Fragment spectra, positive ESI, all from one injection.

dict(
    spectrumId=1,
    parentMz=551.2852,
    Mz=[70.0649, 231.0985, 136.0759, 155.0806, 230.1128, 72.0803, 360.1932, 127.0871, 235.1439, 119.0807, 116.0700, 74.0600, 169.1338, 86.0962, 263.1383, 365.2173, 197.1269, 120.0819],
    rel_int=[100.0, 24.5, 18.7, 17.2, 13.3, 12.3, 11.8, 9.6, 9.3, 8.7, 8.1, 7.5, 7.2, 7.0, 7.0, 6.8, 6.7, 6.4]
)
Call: By mass alone: 169.1338 C9H17N2O+, 136.0759 C8H10NO+, 127.0871 C6H11N2O+, 116.0700 C5H10NO2+, 86.0962 C5H12N+, 74.0600 C3H8NO+, 72.0803 C4H10N+, 70.0649 C4H8N+. Formula: undetermined. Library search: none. Retention 9.8 min.

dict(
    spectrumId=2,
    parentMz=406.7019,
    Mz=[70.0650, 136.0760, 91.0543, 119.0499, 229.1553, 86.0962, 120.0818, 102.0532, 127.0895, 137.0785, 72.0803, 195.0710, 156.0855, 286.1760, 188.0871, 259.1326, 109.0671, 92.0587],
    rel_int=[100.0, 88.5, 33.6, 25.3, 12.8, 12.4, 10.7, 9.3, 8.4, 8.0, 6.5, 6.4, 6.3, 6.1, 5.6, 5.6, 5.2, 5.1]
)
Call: By mass alone: 136.0760 C8H10NO+, 91.0543 C7H7+, 86.0962 C5H12N+, 72.0803 C4H10N+, 70.0650 C4H8N+. Formula: undetermined. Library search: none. Retention 9.8 min.

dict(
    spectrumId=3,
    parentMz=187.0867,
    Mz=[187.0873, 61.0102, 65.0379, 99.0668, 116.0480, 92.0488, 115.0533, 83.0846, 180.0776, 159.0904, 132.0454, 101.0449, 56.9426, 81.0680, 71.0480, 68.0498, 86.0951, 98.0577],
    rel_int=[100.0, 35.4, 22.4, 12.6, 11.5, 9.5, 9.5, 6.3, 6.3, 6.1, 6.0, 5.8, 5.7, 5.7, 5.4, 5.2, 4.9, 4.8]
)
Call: Likely formula C11H10N2O ([M+H]+, ion C11H11N2O+). Retention 9.8 min.

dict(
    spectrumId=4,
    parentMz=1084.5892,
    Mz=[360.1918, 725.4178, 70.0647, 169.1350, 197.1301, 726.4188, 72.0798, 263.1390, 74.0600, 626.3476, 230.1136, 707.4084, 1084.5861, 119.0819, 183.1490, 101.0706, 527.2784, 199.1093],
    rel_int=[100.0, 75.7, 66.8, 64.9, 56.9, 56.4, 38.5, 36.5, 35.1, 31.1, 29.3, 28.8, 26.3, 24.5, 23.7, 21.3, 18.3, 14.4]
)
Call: By mass alone: 119.0819 C4H11N2O2+, 101.0706 C4H9N2O+, 74.0600 C3H8NO+, 70.0647 C4H8N+. Formula: undetermined. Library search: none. Retention 9.8 min.

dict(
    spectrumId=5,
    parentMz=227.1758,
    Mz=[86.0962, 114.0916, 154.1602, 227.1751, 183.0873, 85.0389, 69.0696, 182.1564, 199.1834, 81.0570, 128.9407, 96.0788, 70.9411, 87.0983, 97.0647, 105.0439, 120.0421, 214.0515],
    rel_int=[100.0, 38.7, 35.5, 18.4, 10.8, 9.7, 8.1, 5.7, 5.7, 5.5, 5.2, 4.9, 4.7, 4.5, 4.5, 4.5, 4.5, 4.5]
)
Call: Likely formula C12H22N2O2 ([M+H]+, ion C12H23N2O2+). Likely class: Carboxylic acids and derivatives. A better scan would help confirm this. Retention 9.8 min.
Peak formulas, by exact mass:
69.0696 = C5H9+
85.0389 = C3H5N2O+
86.0962 = C5H12N+
97.0647 = C6H9O+
105.0439 = C6H5N2+
114.0916 = C6H12NO+
154.1602 = C10H20N+ (loss of C2H3NO2)
227.1751 = C12H23N2O2+ (precursor)
Structure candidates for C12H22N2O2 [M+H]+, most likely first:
Cyclo(L-leucyl-leucyl), CC(C)CC1NC(=O)C(CC(C)C)NC1=O, p=0.30
Cyclo-(Leu-Ile), CCC(C)C1N=C(O)C(CC(C)C)N=C1O, p=0.09
cyclo(L-isoleucyl-isoleucyl), CCC(C)C1NC(=O)C(C(C)CC)NC1=O, p=0.05
none of these, p=0.56

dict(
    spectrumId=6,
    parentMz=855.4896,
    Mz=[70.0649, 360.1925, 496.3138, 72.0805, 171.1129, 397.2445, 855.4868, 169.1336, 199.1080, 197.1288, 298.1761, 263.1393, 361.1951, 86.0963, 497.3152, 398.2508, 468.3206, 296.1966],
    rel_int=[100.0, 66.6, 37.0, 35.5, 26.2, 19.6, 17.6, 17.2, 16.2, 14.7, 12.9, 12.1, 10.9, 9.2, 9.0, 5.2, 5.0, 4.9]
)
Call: By mass alone: 171.1129 C8H15N2O2+, 169.1336 C9H17N2O+, 86.0963 C5H12N+, 72.0805 C4H10N+, 70.0649 C4H8N+. Formula: undetermined. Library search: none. Retention 9.8 min.

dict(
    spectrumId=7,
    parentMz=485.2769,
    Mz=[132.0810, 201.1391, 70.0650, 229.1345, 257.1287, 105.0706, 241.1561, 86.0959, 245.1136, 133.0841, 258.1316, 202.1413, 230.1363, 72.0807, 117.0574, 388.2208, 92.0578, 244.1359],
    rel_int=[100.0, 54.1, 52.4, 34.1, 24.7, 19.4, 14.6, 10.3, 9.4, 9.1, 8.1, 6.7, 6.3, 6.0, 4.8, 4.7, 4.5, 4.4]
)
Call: Likely formula C26H36N4O5 ([M+H]+, ion C26H37N4O5+). Likely class: Carboxylic acids and derivatives. Retention 9.7 min.
Peak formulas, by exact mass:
70.0650 = C4H8N+
72.0807 = C4H10N+
86.0959 = C5H12N+
105.0706 = C8H9+
132.0810 = C9H10N+
201.1391 = C13H17N2+
229.1345 = C14H17N2O+
245.1136 = C10H17N2O5+
257.1287 = C15H17N2O2+

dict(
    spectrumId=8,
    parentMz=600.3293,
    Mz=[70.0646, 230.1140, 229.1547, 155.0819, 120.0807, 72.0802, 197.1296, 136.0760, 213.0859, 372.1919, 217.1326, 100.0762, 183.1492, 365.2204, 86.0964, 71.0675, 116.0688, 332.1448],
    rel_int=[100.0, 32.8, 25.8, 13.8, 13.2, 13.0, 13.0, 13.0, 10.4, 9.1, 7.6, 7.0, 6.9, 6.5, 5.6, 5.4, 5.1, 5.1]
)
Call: By mass alone: 155.0819 C7H11N2O2+, 136.0760 C8H10NO+, 120.0807 C8H10N+, 100.0762 C5H10NO+, 86.0964 C5H12N+, 72.0802 C4H10N+, 70.0646 C4H8N+. Formula: undetermined. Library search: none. Retention 9.7 min.

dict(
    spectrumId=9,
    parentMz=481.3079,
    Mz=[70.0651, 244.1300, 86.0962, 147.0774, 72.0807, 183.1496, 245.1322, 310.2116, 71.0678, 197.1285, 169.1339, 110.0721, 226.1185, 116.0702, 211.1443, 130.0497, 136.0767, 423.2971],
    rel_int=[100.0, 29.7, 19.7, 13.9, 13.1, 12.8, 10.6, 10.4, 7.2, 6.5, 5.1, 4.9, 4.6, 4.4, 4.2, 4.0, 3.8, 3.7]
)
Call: By mass alone: 169.1339 C9H17N2O+, 86.0962 C5H12N+, 72.0807 C4H10N+, 70.0651 C4H8N+. Formula: undetermined. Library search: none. Retention 9.8 min.

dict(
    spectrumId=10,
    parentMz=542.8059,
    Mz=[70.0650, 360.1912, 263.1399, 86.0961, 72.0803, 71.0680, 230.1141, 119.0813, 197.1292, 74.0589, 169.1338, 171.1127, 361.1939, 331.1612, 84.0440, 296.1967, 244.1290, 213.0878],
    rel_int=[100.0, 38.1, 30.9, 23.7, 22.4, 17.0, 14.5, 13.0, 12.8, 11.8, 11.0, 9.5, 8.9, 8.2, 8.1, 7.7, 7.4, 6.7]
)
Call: By mass alone: 169.1338 C9H17N2O+, 119.0813 C4H11N2O2+, 86.0961 C5H12N+, 84.0440 C4H6NO+, 72.0803 C4H10N+, 70.0650 C4H8N+. Formula: undetermined. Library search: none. Retention 9.8 min.

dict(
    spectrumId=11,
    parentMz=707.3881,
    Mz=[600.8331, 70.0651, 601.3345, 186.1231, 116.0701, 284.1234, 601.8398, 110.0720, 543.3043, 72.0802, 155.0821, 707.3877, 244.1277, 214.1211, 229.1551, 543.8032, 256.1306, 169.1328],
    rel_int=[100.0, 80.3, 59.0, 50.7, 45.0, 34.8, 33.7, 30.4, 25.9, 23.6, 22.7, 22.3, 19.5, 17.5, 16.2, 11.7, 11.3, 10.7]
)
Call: By mass alone: 155.0821 C7H11N2O2+, 116.0701 C5H10NO2+, 72.0802 C4H10N+, 70.0651 C4H8N+. Formula: undetermined. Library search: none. Retention 9.8 min.

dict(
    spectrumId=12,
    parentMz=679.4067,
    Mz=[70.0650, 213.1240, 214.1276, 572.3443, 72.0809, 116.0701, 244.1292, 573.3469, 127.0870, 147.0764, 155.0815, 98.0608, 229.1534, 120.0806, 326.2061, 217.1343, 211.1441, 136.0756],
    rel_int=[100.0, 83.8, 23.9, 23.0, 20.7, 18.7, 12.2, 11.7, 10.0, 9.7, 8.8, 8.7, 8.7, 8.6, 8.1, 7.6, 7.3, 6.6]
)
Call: By mass alone: 155.0815 C7H11N2O2+, 147.0764 C5H11N2O3+, 127.0870 C6H11N2O+, 120.0806 C8H10N+, 116.0701 C5H10NO2+, 98.0608 C5H8NO+, 72.0809 C4H10N+, 70.0650 C4H8N+. Formula: undetermined. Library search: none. Retention 9.7 min.

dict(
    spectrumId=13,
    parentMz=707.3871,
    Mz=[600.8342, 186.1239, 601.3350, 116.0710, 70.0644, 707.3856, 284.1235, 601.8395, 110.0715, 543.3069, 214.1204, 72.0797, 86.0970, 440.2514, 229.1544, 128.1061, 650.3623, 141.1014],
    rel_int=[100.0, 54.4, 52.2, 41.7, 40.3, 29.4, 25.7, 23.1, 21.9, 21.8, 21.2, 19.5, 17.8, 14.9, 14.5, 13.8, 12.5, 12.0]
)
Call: By mass alone: 116.0710 C5H10NO2+, 110.0715 C5H8N3+, 86.0970 C5H12N+. Formula: undetermined. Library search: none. Retention 9.8 min.

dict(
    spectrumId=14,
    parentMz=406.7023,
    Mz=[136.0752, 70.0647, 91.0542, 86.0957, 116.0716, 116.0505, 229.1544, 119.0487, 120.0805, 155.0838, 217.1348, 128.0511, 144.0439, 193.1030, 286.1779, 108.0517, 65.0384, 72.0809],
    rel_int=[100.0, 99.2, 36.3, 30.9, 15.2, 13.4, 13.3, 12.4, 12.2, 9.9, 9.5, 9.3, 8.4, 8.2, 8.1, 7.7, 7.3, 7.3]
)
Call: By mass alone: 120.0805 C8H10N+, 91.0542 C7H7+, 72.0809 C4H10N+, 70.0647 C4H8N+, 65.0384 C5H5+. Formula: undetermined. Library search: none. Retention 9.7 min.

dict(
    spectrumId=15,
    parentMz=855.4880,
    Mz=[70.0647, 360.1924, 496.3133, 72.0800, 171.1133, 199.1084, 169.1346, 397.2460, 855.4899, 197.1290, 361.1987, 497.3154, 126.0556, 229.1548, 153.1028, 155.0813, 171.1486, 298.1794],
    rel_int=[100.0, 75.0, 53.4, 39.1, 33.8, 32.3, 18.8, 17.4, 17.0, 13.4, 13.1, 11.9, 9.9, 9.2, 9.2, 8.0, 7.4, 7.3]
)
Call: By mass alone: 171.1133 C8H15N2O2+, 153.1028 C8H13N2O+, 126.0556 C6H8NO2+, 70.0647 C4H8N+. Formula: undetermined. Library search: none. Retention 9.8 min.

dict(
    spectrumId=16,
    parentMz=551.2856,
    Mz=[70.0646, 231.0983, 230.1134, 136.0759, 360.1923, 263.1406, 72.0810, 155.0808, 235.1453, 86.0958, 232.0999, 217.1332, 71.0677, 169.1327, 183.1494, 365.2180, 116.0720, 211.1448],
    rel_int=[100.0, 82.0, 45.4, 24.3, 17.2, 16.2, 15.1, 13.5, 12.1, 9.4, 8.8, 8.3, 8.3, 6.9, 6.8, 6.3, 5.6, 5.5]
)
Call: By mass alone: 136.0759 C8H10NO+, 86.0958 C5H12N+, 72.0810 C4H10N+, 70.0646 C4H8N+. Formula: undetermined. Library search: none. Retention 9.8 min.

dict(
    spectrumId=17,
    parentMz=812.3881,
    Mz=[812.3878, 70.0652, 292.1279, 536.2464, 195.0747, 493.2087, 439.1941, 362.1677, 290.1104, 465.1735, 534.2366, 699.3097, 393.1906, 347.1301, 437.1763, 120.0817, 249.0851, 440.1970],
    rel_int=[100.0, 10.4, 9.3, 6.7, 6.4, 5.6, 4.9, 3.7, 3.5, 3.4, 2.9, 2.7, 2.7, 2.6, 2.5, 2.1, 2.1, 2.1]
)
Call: By mass alone: 70.0652 C4H8N+. Formula: undetermined. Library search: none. Retention 9.8 min.

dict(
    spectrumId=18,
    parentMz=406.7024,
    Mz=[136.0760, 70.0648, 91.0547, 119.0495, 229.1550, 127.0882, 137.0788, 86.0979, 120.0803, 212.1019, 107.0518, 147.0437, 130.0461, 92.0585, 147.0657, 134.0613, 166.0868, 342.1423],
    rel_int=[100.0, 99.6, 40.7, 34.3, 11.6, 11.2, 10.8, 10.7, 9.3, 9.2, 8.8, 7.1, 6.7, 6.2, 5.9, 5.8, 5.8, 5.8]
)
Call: By mass alone: 166.0868 C9H12NO2+, 136.0760 C8H10NO+, 120.0803 C8H10N+, 91.0547 C7H7+, 70.0648 C4H8N+. Formula: undetermined. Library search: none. Retention 9.8 min.

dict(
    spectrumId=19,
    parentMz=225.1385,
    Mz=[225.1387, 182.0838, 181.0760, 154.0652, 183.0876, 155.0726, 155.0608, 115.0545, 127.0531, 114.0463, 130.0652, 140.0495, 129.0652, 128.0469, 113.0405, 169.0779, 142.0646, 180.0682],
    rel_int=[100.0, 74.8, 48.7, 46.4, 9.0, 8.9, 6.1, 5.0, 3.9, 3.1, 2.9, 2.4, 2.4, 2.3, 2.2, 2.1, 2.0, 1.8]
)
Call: [M+H]+ of C15H16N2; a weak lead is 1-butyl-9H-pyrido[3,4-b]indole, CCCCc1nccc2c1[nH]c1ccccc12 or something close to it. Retention 9.7 min.
Peak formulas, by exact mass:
115.0545 = C9H7+
154.0652 = C11H8N+ (loss of C4H9N)
155.0608 = C10H7N2+ (loss of C5H10)
155.0726 = C11H9N+•
181.0760 = C12H9N2+ (loss of C3H8)
182.0838 = C12H10N2+•
225.1387 = C15H17N2+ (precursor)
Structure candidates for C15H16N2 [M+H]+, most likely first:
1-(2-methylpropyl)-9H-pyrido[3,4-b]indole, CC(C)Cc1nccc2c1[nH]c1ccccc12, p=0.30
1-butyl-9H-pyrido[3,4-b]indole, CCCCc1nccc2c1[nH]c1ccccc12, p=0.16
Marinoquinoline B, CC(C)Cc1nc2ccccc2c2cc[nH]c12, p=0.04
none of these, p=0.50

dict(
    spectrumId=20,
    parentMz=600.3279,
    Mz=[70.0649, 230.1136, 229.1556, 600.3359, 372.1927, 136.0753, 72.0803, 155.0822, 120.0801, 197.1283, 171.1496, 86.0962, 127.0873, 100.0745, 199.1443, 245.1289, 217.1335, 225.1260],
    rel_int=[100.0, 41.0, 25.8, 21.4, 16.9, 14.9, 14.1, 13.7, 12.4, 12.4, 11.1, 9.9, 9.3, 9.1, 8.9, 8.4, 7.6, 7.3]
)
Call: By mass alone: 171.1496 C9H19N2O+, 127.0873 C6H11N2O+, 86.0962 C5H12N+, 72.0803 C4H10N+, 70.0649 C4H8N+. Candidate ion formulas, none certain: C32H46N3O8+, score 0.21. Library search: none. Retention 9.8 min.

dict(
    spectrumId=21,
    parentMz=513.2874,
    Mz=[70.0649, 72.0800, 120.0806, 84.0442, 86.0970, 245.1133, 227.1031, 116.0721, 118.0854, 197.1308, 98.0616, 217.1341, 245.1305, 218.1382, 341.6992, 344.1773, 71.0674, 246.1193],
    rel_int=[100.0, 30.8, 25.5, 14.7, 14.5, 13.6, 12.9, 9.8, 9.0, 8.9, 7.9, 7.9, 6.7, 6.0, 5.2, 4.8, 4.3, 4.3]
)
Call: By mass alone: 120.0806 C8H10N+, 86.0970 C5H12N+, 84.0442 C4H6NO+, 70.0649 C4H8N+. Formula: undetermined. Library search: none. Retention 9.8 min.

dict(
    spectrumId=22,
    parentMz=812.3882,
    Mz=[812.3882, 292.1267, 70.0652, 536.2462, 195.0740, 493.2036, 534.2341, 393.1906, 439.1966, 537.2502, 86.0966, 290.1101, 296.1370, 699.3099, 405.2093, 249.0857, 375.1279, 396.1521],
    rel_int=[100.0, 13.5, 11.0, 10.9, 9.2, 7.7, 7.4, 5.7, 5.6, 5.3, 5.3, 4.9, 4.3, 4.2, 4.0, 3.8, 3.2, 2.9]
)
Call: By mass alone: 86.0966 C5H12N+, 70.0652 C4H8N+. Formula: undetermined. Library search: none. Retention 9.8 min.

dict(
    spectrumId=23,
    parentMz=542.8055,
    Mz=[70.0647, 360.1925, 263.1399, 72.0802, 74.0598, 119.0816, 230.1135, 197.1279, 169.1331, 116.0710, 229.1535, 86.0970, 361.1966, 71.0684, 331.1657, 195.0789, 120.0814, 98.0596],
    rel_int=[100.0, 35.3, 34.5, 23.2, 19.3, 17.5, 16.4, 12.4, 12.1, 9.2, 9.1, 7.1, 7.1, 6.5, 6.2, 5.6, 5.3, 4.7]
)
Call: By mass alone: 120.0814 C8H10N+, 119.0816 C4H11N2O2+, 116.0710 C5H10NO2+, 86.0970 C5H12N+, 74.0598 C3H8NO+, 72.0802 C4H10N+, 70.0647 C4H8N+. Formula: undetermined. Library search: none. Retention 9.8 min.

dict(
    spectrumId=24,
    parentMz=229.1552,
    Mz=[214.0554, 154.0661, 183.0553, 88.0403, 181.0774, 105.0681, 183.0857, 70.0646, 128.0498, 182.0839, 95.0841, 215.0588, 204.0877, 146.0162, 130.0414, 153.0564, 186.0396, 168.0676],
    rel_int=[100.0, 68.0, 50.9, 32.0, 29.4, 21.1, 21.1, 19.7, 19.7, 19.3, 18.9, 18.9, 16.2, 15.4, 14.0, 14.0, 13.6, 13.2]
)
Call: By mass alone: 70.0646 C4H8N+. Formula: undetermined. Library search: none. Retention 9.8 min.

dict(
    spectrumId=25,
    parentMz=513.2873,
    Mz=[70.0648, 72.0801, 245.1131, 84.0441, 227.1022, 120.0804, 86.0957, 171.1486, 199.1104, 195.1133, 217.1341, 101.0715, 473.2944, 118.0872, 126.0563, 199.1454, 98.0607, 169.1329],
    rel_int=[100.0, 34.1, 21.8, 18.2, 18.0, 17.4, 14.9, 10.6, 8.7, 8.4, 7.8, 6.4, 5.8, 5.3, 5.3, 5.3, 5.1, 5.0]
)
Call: By mass alone: 120.0804 C8H10N+, 101.0715 C4H9N2O+, 98.0607 C5H8NO+, 84.0441 C4H6NO+, 72.0801 C4H10N+, 70.0648 C4H8N+. Formula: undetermined. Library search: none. Retention 9.8 min.

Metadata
Species: Pseudomonas aeruginosa
MS platform: timsTOF Pro
Run details: time: grown to OD600 about 2; method: reversed-phase C18 LC-MS, ESI positive, timsTOF Pro; strain: isolate F2059; material: bacterial cell pellet; extract: methanol; medium: LB medium
Study: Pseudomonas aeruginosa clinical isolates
